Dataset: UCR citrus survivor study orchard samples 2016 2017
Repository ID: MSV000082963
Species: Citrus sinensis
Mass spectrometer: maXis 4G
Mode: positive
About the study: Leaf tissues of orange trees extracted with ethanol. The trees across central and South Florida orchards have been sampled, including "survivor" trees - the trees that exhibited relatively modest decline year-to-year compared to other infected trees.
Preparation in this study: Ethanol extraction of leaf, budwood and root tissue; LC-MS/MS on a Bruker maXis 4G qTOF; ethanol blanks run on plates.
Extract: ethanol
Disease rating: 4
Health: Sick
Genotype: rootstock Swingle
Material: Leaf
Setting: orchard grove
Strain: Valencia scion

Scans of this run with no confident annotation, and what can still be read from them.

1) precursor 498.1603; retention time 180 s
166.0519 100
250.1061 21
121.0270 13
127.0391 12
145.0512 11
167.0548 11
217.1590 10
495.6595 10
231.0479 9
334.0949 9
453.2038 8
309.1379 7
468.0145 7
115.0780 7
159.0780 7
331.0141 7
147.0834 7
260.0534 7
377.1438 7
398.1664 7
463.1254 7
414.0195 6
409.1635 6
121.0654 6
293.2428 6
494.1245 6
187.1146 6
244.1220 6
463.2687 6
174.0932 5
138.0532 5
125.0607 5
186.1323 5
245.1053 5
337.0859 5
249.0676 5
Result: Small ions: 145.0512 C7H5N4+, 127.0391 C6H7O3+, 121.0654 C8H9O+.

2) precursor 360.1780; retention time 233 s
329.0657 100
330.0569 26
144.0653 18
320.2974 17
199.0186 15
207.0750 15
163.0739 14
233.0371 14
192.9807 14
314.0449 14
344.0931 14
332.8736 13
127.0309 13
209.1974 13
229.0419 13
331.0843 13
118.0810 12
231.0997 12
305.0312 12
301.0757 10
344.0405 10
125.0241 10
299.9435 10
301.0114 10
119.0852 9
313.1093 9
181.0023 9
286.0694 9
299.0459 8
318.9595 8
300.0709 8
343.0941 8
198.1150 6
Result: Small ions: 144.0653 C6H10NO3+, 125.0241 C6H5O3+, 119.0852 C9H11+.

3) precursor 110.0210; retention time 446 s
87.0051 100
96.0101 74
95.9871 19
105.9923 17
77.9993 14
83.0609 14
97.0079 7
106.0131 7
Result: Likely magnesium adduct ion: MgC2H4N3O+. Confidence 0.92.

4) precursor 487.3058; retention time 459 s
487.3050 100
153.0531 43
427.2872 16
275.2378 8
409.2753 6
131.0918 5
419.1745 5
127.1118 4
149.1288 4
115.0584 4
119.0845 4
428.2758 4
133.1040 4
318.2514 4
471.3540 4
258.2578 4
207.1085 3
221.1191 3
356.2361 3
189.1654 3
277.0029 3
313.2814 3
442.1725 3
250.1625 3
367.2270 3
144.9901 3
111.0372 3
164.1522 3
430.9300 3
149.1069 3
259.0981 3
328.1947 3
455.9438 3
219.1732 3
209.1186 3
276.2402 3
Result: Ion C29H43O6+, likely [M+H]+ of C29H42O6; structure open.

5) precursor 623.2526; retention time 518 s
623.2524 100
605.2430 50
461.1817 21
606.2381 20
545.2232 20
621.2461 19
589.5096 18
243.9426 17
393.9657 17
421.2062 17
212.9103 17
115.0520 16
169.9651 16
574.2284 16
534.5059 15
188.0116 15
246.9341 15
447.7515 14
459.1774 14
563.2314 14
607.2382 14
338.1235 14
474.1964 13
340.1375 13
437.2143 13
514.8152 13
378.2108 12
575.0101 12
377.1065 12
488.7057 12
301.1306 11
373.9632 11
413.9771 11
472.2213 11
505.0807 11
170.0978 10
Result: Ion formula probably C25H44NaO16+.

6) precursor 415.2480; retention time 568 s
165.0542 100 C9H9O3+
191.1808 28 C14H23+
413.3289 26
415.2451 16 C25H35O5+ (precursor)
189.1662 15
166.0543 10
343.1862 7
355.2493 6
276.9779 6
197.0494 5
163.0368 5
176.9657 5
285.0386 5
225.8897 5
295.2329 5
354.0706 5
387.6964 5
201.0600 4
250.9362 4
302.8795 4
367.3761 4
130.9694 4
369.8322 4
381.8716 4
392.2431 4
370.9012 3
381.6890 3
405.7549 3
169.8295 3
282.9472 3
356.2888 3
169.0376 2
80.9465 2
327.8264 2
268.8140 2
373.1648 2
Result: Ion formula probably C25H35O5+. Confidence 0.89.
Chance of each structure for C25H34O5 [M+H]+: Stachybotrysin A, CC(=O)OC1CCC2(C)C(CCC(C)C23Cc2c(O)cc(C)c(C=O)c2O3)C1(C)C 5% | CC(=O)Oc1ccc2c(c1)CC1(OC(C)=O)C(C)CCCC1(C)CC(C=C(C)C)O2 5% | not listed 90%
